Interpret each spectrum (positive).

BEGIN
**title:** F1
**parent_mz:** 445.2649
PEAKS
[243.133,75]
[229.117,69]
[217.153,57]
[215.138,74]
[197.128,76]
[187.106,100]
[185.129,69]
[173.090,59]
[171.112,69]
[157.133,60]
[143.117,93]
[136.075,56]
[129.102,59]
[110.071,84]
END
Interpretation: C20H37N4O7+; most likely C20H36N4O7 as [M+H]+. No structure assigned. This scan alone may not settle the call. It comes off at 205 s.
Annotated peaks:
243.133 C11H19N2O4+
229.117 C10H17N2O4+
217.153 C10H21N2O3+
215.138 C10H19N2O3+
197.128 C10H17N2O2+
187.106 C8H15N2O3+
185.129 C9H17N2O2+
171.112 C8H15N2O2+
157.133 C8H17N2O+
143.117 C7H15N2O+
136.075 C8H10NO+
110.071 C5H8N3+

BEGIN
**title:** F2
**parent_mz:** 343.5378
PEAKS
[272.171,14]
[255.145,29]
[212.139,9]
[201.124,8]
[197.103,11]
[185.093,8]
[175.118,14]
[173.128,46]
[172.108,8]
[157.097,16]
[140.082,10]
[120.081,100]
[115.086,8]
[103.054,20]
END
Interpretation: Low-mass fragments fit 115.086 C5H11N2O+, 103.054 C8H7+. Formula: undetermined. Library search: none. It comes off at 208 s.

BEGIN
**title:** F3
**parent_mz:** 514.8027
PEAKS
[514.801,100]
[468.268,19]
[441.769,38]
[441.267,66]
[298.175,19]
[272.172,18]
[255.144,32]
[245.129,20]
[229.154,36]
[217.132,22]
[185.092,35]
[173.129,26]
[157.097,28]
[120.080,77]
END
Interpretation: Formula: undetermined. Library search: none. It comes off at 208 s.

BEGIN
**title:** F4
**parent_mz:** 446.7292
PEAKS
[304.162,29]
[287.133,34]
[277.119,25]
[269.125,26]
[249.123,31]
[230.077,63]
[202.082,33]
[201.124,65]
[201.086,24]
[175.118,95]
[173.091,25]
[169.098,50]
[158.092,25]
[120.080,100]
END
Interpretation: Formula: undetermined. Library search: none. It comes off at 208 s.

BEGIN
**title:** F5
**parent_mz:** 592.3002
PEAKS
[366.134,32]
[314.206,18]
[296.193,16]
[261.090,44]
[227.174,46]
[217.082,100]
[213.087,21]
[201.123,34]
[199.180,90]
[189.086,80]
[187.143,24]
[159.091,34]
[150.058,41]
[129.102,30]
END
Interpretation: Low-mass fragments fit 159.091 C10H11N2+. Commonly read as 159.091 (tryptophan immonium), though other structures fit. Formula: undetermined. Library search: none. It comes off at 210 s.

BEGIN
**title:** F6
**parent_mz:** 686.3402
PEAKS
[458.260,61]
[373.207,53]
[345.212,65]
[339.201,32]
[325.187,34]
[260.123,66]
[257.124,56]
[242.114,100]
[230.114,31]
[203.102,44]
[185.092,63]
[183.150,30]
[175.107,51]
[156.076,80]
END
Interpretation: Formula: undetermined. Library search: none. It comes off at 214 s.

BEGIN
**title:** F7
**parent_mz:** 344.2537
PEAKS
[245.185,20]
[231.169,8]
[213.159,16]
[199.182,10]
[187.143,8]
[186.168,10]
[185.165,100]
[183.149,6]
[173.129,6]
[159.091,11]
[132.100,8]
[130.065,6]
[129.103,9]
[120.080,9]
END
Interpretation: Tentatively Val-Ile-Leu, CCC(C)C(NC(=O)C(N)C(C)C)C(=O)NC(CC(C)C)C(=O)O or a related isomer (C17H33N3O4, [M+H]+). This scan alone may not settle the call. It comes off at 222 s.
Possible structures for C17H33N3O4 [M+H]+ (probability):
0.07 Val-Ile-Ile, CCC(C)C(NC(=O)C(NC(=O)C(N)C(C)C)C(C)CC)C(=O)O
0.06 Val-Leu-Ile, CCC(C)C(NC(=O)C(CC(C)C)NC(=O)C(N)C(C)C)C(=O)O
0.04 Val-Ile-Leu, CCC(C)C(NC(=O)C(N)C(C)C)C(=O)NC(CC(C)C)C(=O)O
0.83 other
Annotated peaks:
245.185 C12H25N2O3+ (C5H9NO lost)
231.169 C11H23N2O3+
213.159 C11H21N2O2+
187.143 C9H19N2O2+
185.165 C10H21N2O+
183.149 C10H19N2O+
173.129 C8H17N2O2+
159.091 C10H11N2+
130.065 C9H8N+

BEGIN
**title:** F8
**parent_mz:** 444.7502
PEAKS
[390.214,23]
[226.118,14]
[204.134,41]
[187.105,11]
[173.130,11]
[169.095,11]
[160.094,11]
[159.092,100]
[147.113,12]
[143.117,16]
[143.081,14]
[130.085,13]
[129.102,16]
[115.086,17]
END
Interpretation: Low-mass fragments fit 143.081 C6H11N2O2+, 115.086 C5H11N2O+. Formula: undetermined. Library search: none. It comes off at 224 s.

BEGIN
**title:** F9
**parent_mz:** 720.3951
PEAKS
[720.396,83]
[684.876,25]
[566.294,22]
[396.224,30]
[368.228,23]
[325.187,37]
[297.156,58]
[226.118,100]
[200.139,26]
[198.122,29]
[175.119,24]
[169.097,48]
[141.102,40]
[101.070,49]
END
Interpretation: Low-mass fragments fit 141.102 C7H13N2O+, 101.070 C4H9N2O+. Formula: undetermined. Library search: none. It comes off at 227 s.

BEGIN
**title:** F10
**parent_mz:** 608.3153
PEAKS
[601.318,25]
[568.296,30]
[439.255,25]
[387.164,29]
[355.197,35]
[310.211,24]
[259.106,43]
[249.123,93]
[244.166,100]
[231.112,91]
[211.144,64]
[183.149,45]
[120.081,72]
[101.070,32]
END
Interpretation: Low-mass fragments fit 101.070 C4H9N2O+. Formula: undetermined. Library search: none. It comes off at 228 s.

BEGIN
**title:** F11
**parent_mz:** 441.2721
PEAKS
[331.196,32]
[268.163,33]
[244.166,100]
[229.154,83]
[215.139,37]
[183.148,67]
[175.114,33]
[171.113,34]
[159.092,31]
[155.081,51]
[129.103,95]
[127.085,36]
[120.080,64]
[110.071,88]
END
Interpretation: Formula: undetermined. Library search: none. It comes off at 231 s.

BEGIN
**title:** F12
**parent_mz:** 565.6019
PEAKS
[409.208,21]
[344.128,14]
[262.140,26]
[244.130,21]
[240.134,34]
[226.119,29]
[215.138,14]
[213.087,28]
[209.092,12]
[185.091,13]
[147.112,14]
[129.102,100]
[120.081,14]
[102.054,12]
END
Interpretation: Low-mass fragments fit 147.112 C6H15N2O2+, 102.054 C4H8NO2+. Formula: undetermined. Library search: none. It comes off at 231 s.

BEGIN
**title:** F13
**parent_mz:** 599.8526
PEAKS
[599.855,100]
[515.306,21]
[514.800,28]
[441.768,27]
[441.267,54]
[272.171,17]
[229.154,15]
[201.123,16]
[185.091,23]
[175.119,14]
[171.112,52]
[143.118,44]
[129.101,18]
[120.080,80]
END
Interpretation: Low-mass fragments fit 143.118 C7H15N2O+. Formula: undetermined. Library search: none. It comes off at 232 s.

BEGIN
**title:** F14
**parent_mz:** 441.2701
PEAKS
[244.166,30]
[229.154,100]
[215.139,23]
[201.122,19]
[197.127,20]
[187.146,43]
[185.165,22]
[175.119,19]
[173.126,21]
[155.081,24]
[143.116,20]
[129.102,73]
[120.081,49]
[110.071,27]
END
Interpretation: Low-mass fragments fit 110.071 C5H8N3+. Commonly read as 110.071 (histidine immonium), though other structures fit. Formula: undetermined. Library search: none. It comes off at 232 s.

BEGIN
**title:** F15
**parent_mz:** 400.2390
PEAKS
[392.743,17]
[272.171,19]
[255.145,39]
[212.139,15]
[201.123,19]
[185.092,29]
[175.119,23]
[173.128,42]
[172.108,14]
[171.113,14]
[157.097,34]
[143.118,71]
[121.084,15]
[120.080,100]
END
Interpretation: Formula: undetermined. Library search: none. It comes off at 232 s.

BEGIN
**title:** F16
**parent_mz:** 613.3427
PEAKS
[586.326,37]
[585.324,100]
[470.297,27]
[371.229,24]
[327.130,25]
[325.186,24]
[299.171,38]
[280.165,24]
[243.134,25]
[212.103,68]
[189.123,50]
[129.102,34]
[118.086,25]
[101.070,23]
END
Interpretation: Low-mass fragments fit 118.086 C5H12NO2+, 101.070 C4H9N2O+. Formula: undetermined. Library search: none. It comes off at 239 s.

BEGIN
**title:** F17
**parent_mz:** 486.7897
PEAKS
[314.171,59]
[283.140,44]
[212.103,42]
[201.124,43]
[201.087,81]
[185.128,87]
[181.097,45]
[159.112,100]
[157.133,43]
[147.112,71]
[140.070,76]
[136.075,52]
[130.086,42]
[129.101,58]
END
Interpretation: Low-mass fragments fit 147.112 C6H15N2O2+. Formula: undetermined. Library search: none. It comes off at 240 s.

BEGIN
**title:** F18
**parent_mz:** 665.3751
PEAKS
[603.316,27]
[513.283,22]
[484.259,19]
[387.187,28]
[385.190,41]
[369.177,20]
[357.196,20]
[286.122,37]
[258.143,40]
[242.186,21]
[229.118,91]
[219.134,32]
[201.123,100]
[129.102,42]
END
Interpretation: Formula: undetermined. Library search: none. It comes off at 241 s.

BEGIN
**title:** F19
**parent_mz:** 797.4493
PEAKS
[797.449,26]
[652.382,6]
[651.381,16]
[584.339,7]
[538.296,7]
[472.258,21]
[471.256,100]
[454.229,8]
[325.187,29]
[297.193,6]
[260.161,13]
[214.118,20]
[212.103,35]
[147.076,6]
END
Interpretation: C35H61N10O11+; most likely C35H60N10O11 as [M+H]+. No structure assigned. It comes off at 243 s.
Annotated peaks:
797.449 C35H61N10O11+ precursor
214.118 C9H16N3O3+
212.103 C9H14N3O3+
147.076 C5H11N2O3+

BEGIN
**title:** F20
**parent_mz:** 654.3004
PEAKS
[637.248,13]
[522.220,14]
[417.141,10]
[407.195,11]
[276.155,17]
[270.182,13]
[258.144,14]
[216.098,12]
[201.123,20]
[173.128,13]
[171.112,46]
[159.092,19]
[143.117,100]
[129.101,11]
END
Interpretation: Formula: undetermined. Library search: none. It comes off at 245 s.

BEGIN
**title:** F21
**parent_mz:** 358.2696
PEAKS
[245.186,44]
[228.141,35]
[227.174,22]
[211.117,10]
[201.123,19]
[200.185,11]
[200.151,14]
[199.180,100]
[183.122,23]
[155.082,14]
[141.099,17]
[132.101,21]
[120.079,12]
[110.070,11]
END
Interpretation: Ion formula probably C18H36N3O4+. It comes off at 248 s.
Possible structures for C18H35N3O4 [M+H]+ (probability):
0.23 Leu-leu-leu, CC(C)CC(N)C(=O)NC(CC(C)C)C(=O)NC(CC(C)C)C(=O)O
0.05 Leu-Ile-Ile, CCC(C)C(NC(=O)C(NC(=O)C(N)CC(C)C)C(C)CC)C(=O)O
0.05 Ile-Ile-Ile, CCC(C)C(N)C(=O)NC(C(=O)NC(C(=O)O)C(C)CC)C(C)CC
0.04 Leu-Leu-Ile, CCC(C)C(NC(=O)C(CC(C)C)NC(=O)C(N)CC(C)C)C(=O)O
0.03 Ile-Leu-Leu, CCC(C)C(N)C(=O)NC(CC(C)C)C(=O)NC(CC(C)C)C(=O)O
0.60 other
Annotated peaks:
245.186 C12H25N2O3+
227.174 C12H23N2O2+
201.123 C9H17N2O3+
199.180 C11H23N2O+
110.070 C5H8N3+

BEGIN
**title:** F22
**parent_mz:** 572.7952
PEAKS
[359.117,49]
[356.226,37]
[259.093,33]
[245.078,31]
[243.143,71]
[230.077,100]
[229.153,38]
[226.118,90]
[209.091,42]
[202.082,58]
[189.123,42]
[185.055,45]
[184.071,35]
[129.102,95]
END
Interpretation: Formula: undetermined. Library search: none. It comes off at 252 s.

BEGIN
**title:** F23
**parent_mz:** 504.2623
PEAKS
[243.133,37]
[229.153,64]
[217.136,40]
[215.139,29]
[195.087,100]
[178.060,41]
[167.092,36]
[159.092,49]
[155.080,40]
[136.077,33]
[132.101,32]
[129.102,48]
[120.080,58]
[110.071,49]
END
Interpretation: Low-mass fragments fit 110.071 C5H8N3+. Commonly read as 110.071 (histidine immonium), though other structures fit. Formula: undetermined. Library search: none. It comes off at 253 s.

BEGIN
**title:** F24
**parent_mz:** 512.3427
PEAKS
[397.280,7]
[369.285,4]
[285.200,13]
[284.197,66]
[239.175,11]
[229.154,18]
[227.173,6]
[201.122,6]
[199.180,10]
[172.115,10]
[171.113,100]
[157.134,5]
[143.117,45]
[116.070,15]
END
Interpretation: C25H46N5O6+; most likely C25H45N5O6 as [M+H]+. No structure assigned. It comes off at 257 s.
Annotated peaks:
397.280 C20H37N4O4+
369.285 C19H37N4O3+
284.197 C14H26N3O3+
239.175 C13H23N2O2+
229.154 C11H21N2O3+
201.122 C9H17N2O3+
199.180 C11H23N2O+
171.113 C8H15N2O2+
157.134 C8H17N2O+
143.117 C7H15N2O+
116.070 C5H10NO2+

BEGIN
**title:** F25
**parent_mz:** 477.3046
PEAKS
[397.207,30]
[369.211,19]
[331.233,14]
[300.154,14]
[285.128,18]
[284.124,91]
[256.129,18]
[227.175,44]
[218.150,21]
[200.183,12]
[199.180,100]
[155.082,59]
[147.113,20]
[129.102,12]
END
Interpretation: Tentative formulas, best first: C25H41N4O5+ (76% of fragment height). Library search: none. It comes off at 259 s.

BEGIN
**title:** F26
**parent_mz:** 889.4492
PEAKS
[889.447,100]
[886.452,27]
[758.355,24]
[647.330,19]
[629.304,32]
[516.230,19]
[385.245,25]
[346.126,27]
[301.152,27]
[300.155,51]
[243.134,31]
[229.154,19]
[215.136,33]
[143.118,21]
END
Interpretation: Formula: undetermined. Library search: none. It comes off at 264 s.

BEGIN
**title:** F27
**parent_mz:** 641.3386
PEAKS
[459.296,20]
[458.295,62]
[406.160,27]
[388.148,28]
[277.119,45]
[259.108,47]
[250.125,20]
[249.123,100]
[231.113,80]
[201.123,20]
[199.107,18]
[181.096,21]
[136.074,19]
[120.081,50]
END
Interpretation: Formula: undetermined. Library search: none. It comes off at 268 s.

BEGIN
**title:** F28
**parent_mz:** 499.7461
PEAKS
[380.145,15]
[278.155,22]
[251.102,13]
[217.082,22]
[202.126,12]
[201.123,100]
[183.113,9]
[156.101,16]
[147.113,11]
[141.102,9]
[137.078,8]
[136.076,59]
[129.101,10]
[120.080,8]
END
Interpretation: Low-mass fragments fit 141.102 C7H13N2O+. Formula: undetermined. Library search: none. It comes off at 270 s.

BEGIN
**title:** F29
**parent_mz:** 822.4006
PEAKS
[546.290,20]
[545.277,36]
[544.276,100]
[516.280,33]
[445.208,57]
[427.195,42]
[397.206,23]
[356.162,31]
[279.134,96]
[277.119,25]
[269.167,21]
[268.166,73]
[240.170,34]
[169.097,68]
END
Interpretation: C41H56N7O11+; most likely C41H55N7O11 as [M+H]+. No structure assigned. Class: Carboxylic acids and derivatives. It comes off at 270 s.
Annotated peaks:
268.166 C13H22N3O3+
240.170 C12H22N3O2+
169.097 C8H13N2O2+

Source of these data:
Sample origin: Mus musculus
Mass spectrometer: maXis
Preparation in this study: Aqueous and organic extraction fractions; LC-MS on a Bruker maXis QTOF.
Extract: aqueous
Study: Mouse dataset
